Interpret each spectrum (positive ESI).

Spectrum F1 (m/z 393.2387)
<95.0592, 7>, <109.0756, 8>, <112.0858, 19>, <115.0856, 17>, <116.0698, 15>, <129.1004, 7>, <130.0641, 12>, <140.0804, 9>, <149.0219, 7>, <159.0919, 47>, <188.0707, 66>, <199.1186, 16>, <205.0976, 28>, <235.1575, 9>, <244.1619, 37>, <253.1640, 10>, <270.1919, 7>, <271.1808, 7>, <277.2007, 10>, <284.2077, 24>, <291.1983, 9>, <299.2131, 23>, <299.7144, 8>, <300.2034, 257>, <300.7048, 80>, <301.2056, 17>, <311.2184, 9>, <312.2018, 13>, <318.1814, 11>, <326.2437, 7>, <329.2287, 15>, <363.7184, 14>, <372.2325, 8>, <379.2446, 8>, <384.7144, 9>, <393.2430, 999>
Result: Small ions: 116.0698 C5H10NO2+, 115.0856 C5H11N2O+. Observed at 5.5 min.

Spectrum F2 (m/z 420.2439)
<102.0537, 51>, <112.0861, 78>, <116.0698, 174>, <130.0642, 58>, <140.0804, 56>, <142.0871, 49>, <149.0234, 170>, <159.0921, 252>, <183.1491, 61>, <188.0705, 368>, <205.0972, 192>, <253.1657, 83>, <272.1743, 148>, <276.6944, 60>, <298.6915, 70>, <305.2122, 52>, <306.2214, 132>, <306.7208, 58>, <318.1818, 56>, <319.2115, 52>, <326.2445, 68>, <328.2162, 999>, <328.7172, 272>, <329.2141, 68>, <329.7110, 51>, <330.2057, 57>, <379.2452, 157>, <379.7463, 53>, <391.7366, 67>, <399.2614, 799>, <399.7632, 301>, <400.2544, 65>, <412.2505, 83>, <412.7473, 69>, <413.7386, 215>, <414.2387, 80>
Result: Small ions: 116.0698 C5H10NO2+, 102.0537 C4H8NO2+. Observed at 5.7 min.

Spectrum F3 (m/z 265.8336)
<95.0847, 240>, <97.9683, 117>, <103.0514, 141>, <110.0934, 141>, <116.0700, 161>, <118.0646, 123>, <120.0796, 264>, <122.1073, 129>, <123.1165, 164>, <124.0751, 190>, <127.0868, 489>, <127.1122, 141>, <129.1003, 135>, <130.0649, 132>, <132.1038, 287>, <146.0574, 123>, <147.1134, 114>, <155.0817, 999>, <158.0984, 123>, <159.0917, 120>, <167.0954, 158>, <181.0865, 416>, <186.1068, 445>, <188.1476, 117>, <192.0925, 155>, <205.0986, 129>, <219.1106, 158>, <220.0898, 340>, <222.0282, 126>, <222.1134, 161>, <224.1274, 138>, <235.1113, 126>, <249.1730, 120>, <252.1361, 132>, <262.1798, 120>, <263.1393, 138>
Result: No confident match or formula. Observed at 5.7 min.

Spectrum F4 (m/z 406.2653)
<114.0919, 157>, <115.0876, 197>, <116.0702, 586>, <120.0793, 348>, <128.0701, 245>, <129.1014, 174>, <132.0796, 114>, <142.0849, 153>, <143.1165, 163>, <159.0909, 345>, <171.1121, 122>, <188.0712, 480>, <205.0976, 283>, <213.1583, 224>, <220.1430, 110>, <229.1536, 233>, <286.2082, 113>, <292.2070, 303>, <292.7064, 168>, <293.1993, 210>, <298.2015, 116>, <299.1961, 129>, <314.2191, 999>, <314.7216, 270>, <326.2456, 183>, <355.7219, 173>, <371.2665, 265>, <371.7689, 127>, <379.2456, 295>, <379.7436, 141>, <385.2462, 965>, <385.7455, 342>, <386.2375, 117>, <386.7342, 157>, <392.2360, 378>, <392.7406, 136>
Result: Small ions: 116.0702 C5H10NO2+, 115.0876 C5H11N2O+. Observed at 5.8 min.

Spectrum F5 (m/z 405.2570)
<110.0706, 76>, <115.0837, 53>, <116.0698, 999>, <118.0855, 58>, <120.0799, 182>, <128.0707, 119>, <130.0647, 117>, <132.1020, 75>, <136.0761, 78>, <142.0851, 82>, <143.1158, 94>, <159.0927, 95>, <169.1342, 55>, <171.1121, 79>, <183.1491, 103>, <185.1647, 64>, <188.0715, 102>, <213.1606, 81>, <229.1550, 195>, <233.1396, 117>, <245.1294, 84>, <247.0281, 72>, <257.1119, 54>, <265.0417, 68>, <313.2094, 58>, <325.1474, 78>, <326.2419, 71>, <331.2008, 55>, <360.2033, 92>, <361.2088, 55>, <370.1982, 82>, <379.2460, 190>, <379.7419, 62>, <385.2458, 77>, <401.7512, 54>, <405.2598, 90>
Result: Small ions: 118.0855 C5H12NO2+, 116.0698 C5H10NO2+. Formula candidates: C19H37N2O7+, score 0.17. Observed at 5.8 min.

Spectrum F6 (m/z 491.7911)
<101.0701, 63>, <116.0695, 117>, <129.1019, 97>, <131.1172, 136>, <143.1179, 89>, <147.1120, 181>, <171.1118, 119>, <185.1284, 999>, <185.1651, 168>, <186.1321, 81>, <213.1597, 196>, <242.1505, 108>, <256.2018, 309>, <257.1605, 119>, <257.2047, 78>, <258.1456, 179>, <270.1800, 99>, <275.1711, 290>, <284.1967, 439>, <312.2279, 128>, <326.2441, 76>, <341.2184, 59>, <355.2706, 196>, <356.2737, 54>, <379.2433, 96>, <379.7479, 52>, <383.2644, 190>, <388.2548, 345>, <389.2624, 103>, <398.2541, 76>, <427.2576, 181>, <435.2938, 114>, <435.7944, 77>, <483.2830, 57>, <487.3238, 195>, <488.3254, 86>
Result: Small ions: 116.0695 C5H10NO2+, 101.0701 C4H9N2O+. Observed at 6.1 min.

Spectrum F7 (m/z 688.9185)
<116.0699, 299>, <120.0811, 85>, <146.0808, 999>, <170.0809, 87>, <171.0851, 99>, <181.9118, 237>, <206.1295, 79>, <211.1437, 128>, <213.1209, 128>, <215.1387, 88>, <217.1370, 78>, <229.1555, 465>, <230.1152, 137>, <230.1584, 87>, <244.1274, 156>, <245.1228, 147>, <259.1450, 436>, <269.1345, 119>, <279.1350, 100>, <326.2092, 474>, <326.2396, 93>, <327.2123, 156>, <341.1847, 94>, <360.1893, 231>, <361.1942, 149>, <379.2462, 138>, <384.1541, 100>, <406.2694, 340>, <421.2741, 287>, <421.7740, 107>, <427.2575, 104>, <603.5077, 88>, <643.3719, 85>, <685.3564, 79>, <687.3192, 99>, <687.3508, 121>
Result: Small ions: 116.0699 C5H10NO2+. Observed at 6.1 min.

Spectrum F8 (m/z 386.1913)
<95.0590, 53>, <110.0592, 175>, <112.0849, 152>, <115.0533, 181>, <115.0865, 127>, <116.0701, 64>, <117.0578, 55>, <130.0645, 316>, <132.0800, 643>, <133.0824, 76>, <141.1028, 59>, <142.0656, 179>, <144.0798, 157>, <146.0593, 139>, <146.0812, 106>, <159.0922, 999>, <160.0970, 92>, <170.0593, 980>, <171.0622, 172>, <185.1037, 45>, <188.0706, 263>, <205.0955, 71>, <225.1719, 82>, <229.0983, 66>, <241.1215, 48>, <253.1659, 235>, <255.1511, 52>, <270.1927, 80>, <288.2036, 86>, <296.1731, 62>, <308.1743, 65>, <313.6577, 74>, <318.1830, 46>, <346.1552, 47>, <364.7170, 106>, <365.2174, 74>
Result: Small ions: 116.0701 C5H10NO2+, 115.0865 C5H11N2O+. Observed at 6.2 min.

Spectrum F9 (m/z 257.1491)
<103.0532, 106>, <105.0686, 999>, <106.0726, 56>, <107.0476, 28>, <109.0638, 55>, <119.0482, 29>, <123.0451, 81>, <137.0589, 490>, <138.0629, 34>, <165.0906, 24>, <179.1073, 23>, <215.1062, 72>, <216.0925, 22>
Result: Formula candidates: C17H21O2+, score 0.31; C12H21N2O4+, score 0.15. Observed at 6.3 min.

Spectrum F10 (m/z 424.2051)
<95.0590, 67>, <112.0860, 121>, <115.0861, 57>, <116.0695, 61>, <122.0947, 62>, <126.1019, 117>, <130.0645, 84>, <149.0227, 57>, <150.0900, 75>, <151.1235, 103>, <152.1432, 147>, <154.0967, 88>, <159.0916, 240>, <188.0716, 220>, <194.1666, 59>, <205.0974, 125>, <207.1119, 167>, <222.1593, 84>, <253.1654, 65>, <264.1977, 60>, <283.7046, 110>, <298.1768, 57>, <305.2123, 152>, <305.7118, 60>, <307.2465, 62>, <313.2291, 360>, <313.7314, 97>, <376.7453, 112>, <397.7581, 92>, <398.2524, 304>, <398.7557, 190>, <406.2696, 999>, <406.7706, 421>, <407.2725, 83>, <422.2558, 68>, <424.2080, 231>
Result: Small ions: 152.1432 C10H18N+, 151.1235 C9H15N2+, 116.0695 C5H10NO2+, 115.0861 C5H11N2O+. Observed at 6.3 min.

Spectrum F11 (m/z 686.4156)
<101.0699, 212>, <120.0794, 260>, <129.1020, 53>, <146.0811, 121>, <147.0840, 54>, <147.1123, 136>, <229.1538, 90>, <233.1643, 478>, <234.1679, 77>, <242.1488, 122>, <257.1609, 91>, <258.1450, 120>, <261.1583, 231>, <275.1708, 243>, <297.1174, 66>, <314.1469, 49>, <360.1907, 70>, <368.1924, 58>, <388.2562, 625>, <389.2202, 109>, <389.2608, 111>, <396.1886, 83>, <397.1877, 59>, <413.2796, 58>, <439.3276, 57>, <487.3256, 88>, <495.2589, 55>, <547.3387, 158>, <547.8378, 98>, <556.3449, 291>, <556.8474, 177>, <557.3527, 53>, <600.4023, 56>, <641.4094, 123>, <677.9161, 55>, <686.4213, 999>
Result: Small ions: 101.0699 C4H9N2O+. Observed at 6.6 min.

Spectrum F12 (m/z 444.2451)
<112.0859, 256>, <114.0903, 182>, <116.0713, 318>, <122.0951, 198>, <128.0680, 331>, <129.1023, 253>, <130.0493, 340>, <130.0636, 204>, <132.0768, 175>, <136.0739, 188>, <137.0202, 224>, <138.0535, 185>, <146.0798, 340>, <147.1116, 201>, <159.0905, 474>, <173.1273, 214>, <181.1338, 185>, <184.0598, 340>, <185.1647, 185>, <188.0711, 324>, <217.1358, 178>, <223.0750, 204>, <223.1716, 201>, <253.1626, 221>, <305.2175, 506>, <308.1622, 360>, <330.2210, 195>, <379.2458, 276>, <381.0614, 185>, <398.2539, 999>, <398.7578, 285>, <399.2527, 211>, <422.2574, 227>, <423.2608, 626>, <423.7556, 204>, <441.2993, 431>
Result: Small ions: 146.0798 C6H12NO3+, 116.0713 C5H10NO2+. Observed at 6.6 min.

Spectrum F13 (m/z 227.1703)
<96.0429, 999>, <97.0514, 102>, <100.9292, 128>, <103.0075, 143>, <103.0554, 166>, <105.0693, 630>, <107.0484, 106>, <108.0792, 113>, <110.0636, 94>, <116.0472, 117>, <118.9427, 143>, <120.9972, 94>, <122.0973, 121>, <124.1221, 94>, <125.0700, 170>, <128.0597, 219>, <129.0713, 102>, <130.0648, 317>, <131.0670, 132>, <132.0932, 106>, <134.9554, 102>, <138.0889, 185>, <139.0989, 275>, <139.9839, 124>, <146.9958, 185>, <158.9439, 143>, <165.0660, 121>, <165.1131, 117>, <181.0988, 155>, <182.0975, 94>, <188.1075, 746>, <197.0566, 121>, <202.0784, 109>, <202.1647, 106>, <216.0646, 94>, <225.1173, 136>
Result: No annotation. Observed at 6.7 min.

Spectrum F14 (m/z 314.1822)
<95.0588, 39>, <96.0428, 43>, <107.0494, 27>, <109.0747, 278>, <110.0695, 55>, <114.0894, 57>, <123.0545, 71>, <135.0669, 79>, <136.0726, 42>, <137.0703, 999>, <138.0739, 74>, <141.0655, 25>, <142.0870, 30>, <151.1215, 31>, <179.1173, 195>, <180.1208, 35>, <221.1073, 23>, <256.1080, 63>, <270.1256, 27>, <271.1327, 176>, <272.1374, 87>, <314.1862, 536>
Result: Formula candidates: C18H24N3O2+, score 0.12. Observed at 6.7 min.

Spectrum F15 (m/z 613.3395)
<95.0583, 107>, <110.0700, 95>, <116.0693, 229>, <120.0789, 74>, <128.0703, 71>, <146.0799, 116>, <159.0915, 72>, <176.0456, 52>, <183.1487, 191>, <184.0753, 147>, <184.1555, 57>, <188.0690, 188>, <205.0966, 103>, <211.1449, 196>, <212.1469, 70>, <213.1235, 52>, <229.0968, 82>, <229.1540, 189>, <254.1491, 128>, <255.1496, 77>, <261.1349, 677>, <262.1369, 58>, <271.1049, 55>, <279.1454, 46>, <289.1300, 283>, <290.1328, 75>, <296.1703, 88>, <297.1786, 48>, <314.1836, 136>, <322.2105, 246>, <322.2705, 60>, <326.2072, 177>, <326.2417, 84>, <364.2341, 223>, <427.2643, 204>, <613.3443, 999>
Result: Small ions: 146.0799 C6H12NO3+, 116.0693 C5H10NO2+. Observed at 6.7 min.

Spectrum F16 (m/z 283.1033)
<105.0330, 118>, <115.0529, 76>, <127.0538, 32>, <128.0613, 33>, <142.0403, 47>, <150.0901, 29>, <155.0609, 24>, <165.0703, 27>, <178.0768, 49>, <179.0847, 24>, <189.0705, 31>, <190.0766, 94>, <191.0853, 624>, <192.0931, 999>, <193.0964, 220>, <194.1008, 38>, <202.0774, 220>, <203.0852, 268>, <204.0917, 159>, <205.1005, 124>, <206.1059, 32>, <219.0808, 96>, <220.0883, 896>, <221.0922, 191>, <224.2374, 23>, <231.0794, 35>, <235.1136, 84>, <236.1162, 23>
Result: Reads as calcium adduct ion (CaC13H23O2S+). (p = 0.59). Observed at 6.8 min.

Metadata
Sample origin: Photorhabdus or Xenorhabdus
MS platform: impact
Preparation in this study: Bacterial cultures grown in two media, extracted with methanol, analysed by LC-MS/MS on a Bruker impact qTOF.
Extract: methanol
Method: Bruker impact qTOF LC-MS/MS
Material: bacterial culture extract
Data set: PhotoXeno Thai screen
